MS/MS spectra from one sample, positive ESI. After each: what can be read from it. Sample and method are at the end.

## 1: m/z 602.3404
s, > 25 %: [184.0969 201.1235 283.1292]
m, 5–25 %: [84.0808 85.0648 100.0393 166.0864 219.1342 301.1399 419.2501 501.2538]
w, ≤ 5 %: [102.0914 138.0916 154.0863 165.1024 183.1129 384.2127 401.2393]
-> Tentatively O=C1CCC(=O)N(O)CCCCCNC(=O)CCC(=O)N(O)CCCCCOC(=O)CCC(=O)N(O)CCCCCN1 or a related isomer (C27H47N5O10, [M+H]+). (p = 0.51). Eluted at 3.9 min.
Ranked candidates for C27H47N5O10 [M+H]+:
  O=C1CCC(=O)N(O)CCCCCNC(=O)CCC(=O)N(O)CCCCCOC(=O)CCC(=O)N(O)CCCCCN1 (0.28)
  not listed (0.72)
Peaks:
  84.0808 C5H10N+
  85.0648 C5H9O+
  100.0393 C4H6NO2+
  102.0914 C5H12NO+
  154.0863 C8H12NO2+
  165.1024 C9H13N2O+
  166.0864 C9H12NO2+
  184.0969 C9H14NO3+
  201.1235 C9H17N2O3+
  219.1342 C9H19N2O4+
  283.1292 C13H19N2O5+
  301.1399 C13H21N2O6+
  419.2501 C18H35N4O7+
  501.2538 C22H37N4O9+

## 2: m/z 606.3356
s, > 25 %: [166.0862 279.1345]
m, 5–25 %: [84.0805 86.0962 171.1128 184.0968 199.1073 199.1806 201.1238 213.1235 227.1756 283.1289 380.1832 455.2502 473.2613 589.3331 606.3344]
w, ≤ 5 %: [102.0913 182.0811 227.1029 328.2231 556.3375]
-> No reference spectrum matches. Ranked ion formulas (unconfirmed): C26H48N5O11+, score 0.11. Fragments with one fitting formula: 171.1128 C8H15N2O2+, 86.0962 C5H12N+, 84.0805 C5H10N+. Eluted at 3.9 min.

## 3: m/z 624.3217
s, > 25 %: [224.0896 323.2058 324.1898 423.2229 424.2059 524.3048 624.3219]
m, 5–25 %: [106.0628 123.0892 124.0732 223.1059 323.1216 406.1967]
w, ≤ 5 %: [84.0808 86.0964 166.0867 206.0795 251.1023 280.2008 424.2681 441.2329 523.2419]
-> Tentatively O=C1CCC(=O)N(O)CCCCCNC(=O)CCC(=O)N(O)CCCCCOC(=O)CCC(=O)N(O)CCCCCN1 or a related isomer (C27H47N5O10, [M+Na]+). (p = 0.52). Eluted at 3.9 min.
Ranked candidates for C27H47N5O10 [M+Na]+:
  O=C1CCC(=O)N(O)CCCCCNC(=O)CCC(=O)N(O)CCCCCOC(=O)CCC(=O)N(O)CCCCCN1 (0.19)
  not listed (0.81)
Peaks:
  84.0808 C5H10N+
  86.0964 C5H12N+
  106.0628 C5H9NNa+
  123.0892 C5H12N2Na+
  124.0732 C5H11NNaO+
  166.0867 C9H12NO2+
  206.0795 C9H13NNaO3+
  223.1059 C9H16N2NaO3+
  224.0896 C9H15NNaO4+
  251.1023 C12H15N2O4+
  323.1216 C13H20N2NaO6+
  324.1898 C14H27N3NaO4+
  424.2059 C18H31N3NaO7+
  523.2419 C24H35N4O9+
  524.3048 C23H43N5NaO7+
  624.3219 precursor

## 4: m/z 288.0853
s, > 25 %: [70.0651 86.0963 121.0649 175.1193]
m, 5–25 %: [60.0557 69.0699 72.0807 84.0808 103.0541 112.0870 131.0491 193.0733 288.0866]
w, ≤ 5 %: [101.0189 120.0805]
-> Likely N-Phenylacetylglutamic acid, O=C(O)CCC(NC(=O)Cc1ccccc1)C(=O)O (C13H15NO5, [M+Na]+). Likely class: Carboxylic acids and derivatives. Another ion of the same compound would help confirm this. (p = 0.80). Eluted at 3.9 min.
Peaks:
  69.0699 C5H9+
  70.0651 C4H8N+
  72.0807 C4H10N+
  84.0808 C5H10N+
  86.0963 C5H12N+
  103.0541 C8H7+
  120.0805 C8H10N+
  121.0649 C8H9O+ (piece *C(=O)Cc1ccccc1)
  131.0491 C9H7O+
  193.0733 C10H11NO3+•
  288.0866 precursor

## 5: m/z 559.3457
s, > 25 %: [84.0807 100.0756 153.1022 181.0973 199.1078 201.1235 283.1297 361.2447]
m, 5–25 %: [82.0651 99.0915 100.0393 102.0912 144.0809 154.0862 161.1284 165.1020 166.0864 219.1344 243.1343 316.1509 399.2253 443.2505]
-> Tentatively CC(=O)N(O)CCCCCNC(=O)CCC(=O)N(O)CC=CCCNC(=O)CCC(=O)N(O)CCCCCN or a related isomer (C25H46N6O8, [M+H]+). (p = 0.51). Eluted at 3.9 min.
Peaks:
  82.0651 C5H8N+
  84.0807 C5H10N+
  99.0915 C5H11N2+
  100.0393 C4H6NO2+
  100.0756 C5H10NO+
  102.0912 C5H12NO+
  144.0809 C10H10N+
  153.1022 C8H13N2O+
  154.0862 C8H12NO2+
  161.1284 C7H17N2O2+
  165.1020 C9H13N2O+
  166.0864 C9H12NO2+
  181.0973 C9H13N2O2+
  199.1078 C9H15N2O3+
  201.1235 C9H17N2O3+
  243.1343 C11H19N2O4+
  316.1509 C13H22N3O6+
  361.2447 C16H33N4O5+
  443.2505 C20H35N4O7+

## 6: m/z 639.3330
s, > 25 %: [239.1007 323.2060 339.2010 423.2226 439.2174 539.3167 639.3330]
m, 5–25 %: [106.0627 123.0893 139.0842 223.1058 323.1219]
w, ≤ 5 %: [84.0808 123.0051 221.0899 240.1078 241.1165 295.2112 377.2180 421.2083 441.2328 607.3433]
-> Tentatively O=C1CCC(=O)N(O)CCCCCN(O)C(=O)CCC(=O)NCCCCCN(O)C(=O)CCC(=O)N(O)CCCCCN1 or a related isomer (C27H48N6O10, [M+Na]+). Likely class: Macrolactams. (p = 0.52). Eluted at 3.9 min.
Ranked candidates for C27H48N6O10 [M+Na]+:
  O=C1CCC(=O)N(O)CCCCCNC(=O)CCC(=O)N(O)CCCOCCNC(=O)CCC(=O)N(O)CCCCCN1 (in silico) (0.08)
  O=C1CCC(=O)N(O)CCCCCN(O)C(=O)CCC(=O)NCCCCCN(O)C(=O)CCC(=O)N(O)CCCCCN1 (0.08)
  not listed (0.84)
Peaks:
  84.0808 C5H10N+
  106.0627 C5H9NNa+
  123.0051 C4H4NaO3+
  123.0893 C5H12N2Na+
  139.0842 C5H12N2NaO+
  221.0899 C9H14N2NaO3+
  223.1058 C9H16N2NaO3+
  539.3167 C23H44N6NaO7+
  639.3330 precursor

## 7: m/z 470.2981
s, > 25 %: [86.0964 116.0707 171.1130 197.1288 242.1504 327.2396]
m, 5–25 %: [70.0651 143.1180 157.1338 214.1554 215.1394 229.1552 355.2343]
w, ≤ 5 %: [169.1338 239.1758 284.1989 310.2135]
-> C22H40N5O6+; most likely C22H39N5O6 as [M+H]+. No structure assigned. This scan alone may not settle the call. (p = 0.87). Eluted at 3.9 min.
Peaks:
  70.0651 C4H8N+
  86.0964 C5H12N+
  116.0707 C5H10NO2+
  143.1180 C7H15N2O+
  157.1338 C8H17N2O+
  169.1338 C9H17N2O+
  171.1130 C8H15N2O2+
  197.1288 C10H17N2O2+
  214.1554 C10H20N3O2+
  215.1394 C10H19N2O3+
  229.1552 C11H21N2O3+
  242.1504 C11H20N3O3+
  327.2396 C16H31N4O3+
  355.2343 C17H31N4O4+

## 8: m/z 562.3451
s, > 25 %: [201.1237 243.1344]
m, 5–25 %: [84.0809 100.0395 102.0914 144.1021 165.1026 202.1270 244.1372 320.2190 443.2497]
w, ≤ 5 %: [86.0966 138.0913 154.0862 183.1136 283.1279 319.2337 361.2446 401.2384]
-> Likely CC(=O)N(O)CCCCCNC(=O)CCC(=O)N(O)CCCCCNC(=O)CCC(=O)N(O)CCCCCO (C25H47N5O9, [M+H]+). Likely class: Fatty Acyls. (p = 0.74). Eluted at 3.9 min.
Ranked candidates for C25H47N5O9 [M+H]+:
  CC(=O)N(O)CCCCCNC(=O)CCC(=O)N(O)CCCCCNC(=O)CCC(=O)N(O)CCCCCO (0.74)
  not listed (0.26)
Peaks:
  84.0809 C5H10N+
  100.0395 C4H6NO2+
  102.0914 C5H12NO+
  144.1021 C7H14NO2+ (piece *CCCCCN(O)C(C)=O)
  154.0862 C8H12NO2+
  165.1026 C9H13N2O+
  183.1136 C9H15N2O2+
  201.1237 C9H17N2O3+ (piece *CC(=O)NCCCCCN(O)C(C)=O)
  243.1344 C11H19N2O4+
  320.2190 C14H30N3O5+
  443.2497 C20H35N4O7+

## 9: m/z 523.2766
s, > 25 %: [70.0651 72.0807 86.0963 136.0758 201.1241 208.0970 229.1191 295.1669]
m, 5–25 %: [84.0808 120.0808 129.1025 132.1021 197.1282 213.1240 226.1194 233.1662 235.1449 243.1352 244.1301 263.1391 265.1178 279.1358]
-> Best ion formula, uncertain: C25H39N4O8+. (p = 0.58). Eluted at 3.9 min.
Peaks:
  70.0651 C4H8N+
  72.0807 C4H10N+
  84.0808 C5H10N+
  86.0963 C5H12N+
  120.0808 C8H10N+
  129.1025 C6H13N2O+
  132.1021 C6H14NO2+
  136.0758 C8H10NO+
  197.1282 C10H17N2O2+
  201.1241 C9H17N2O3+
  208.0970 C11H14NO3+
  213.1240 C10H17N2O3+
  226.1194 C10H16N3O3+
  229.1191 C10H17N2O4+
  235.1449 C13H19N2O2+
  244.1301 C10H18N3O4+
  263.1391 C14H19N2O3+
  265.1178 C13H17N2O4+
  279.1358 C17H17N3O+•
  295.1669 C18H21N3O+•

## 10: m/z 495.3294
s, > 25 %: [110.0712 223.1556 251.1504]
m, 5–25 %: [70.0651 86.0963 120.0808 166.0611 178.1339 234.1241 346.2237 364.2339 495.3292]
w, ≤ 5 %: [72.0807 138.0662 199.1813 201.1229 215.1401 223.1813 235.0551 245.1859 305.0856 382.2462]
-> C24H43N6O5+; most likely C24H42N6O5 as [M+H]+. No structure assigned. (p = 0.82). Eluted at 4.0 min.
Peaks:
  70.0651 C4H8N+
  72.0807 C4H10N+
  86.0963 C5H12N+
  110.0712 C5H8N3+
  120.0808 C8H10N+
  166.0611 C7H8N3O2+
  178.1339 C10H16N3+
  223.1556 C11H19N4O+
  234.1241 C12H16N3O2+
  251.1504 C12H19N4O2+
  346.2237 C18H28N5O2+
  364.2339 C18H30N5O3+
  495.3292 precursor

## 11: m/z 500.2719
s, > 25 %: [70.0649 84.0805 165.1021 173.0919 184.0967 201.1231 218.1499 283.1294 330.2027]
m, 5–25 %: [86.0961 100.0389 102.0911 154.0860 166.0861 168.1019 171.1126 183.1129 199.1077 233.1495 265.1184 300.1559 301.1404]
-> Best ion formula, uncertain: C22H38N5O8+. This spectrum alone may not be enough to confirm it. (p = 0.66). Eluted at 4.0 min.
Peaks:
  70.0649 C4H8N+
  84.0805 C5H10N+
  86.0961 C5H12N+
  100.0389 C4H6NO2+
  102.0911 C5H12NO+
  154.0860 C8H12NO2+
  165.1021 C9H13N2O+
  166.0861 C9H12NO2+
  168.1019 C9H14NO2+
  171.1126 C8H15N2O2+
  173.0919 C7H13N2O3+
  183.1129 C9H15N2O2+
  184.0967 C9H14NO3+
  199.1077 C9H15N2O3+
  201.1231 C9H17N2O3+
  218.1499 C9H20N3O3+
  233.1495 C10H21N2O4+
  265.1184 C13H17N2O4+
  283.1294 C13H19N2O5+
  300.1559 C13H22N3O5+
  301.1404 C13H21N2O6+
  330.2027 C15H28N3O5+

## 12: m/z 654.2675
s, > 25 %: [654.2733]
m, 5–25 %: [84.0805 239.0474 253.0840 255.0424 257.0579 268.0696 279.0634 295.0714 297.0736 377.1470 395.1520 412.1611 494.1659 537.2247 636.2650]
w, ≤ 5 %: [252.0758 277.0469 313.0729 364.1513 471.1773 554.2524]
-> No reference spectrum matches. No formula scored well. Fragments with one fitting formula: 84.0805 C5H10N+. Eluted at 4.0 min.

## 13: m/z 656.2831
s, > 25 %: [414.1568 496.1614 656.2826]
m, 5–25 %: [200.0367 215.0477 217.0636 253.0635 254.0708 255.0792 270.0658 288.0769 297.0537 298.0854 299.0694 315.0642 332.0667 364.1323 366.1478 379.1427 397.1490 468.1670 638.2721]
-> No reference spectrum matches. Ranked ion formulas (unconfirmed): C33H42N3O11+, score 0.12. Losses from the precursor: H2O to 638.2721. Eluted at 4.0 min.

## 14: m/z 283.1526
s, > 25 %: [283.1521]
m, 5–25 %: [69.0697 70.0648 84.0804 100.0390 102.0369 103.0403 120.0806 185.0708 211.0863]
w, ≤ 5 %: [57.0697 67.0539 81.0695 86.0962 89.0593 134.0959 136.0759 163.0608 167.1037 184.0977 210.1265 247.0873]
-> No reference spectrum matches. No formula scored well. Fragments with one fitting formula: 136.0759 C8H10NO+, 134.0959 C9H12N+, 120.0806 C8H10N+, 89.0593 C4H9O2+, 86.0962 C5H12N+, 84.0804 C5H10N+, 81.0695 C6H9+, 70.0648 C4H8N+, 69.0697 C5H9+, 67.0539 C5H7+, 57.0697 C4H9+. Eluted at 4.0 min.

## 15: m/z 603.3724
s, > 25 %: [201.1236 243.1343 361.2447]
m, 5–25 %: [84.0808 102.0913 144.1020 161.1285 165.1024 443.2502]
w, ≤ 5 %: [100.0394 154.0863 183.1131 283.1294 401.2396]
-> [M+H]+ of C27H50N6O9; probably CC(=O)NCCCCCN(O)C(=O)CCC(=O)NCCCCCN(O)C(=O)CCC(=O)NCCCCCN(O)C(C)=O or a near isomer. (p = 0.72). Eluted at 4.0 min.
Ranked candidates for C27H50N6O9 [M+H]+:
  CC(=O)NCCCCCN(O)C(=O)CCC(=O)NCCCCCN(O)C(=O)CCC(=O)NCCCCCN(O)C(C)=O (0.19)
  not listed (0.81)
Peaks:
  84.0808 C5H10N+
  100.0394 C4H6NO2+
  102.0913 C5H12NO+
  144.1020 C7H14NO2+
  154.0863 C8H12NO2+
  161.1285 C7H17N2O2+
  165.1024 C9H13N2O+
  183.1131 C9H15N2O2+
  201.1236 C9H17N2O3+
  243.1343 C11H19N2O4+
  361.2447 C16H33N4O5+
  401.2396 C18H33N4O6+
  443.2502 C20H35N4O7+

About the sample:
Organism: Streptomyces coelicolor
MS platform: Orbitrap ID-X
Sample metadata: extract: butanol; method: Orbitrap ID-X LC-MS/MS
Study: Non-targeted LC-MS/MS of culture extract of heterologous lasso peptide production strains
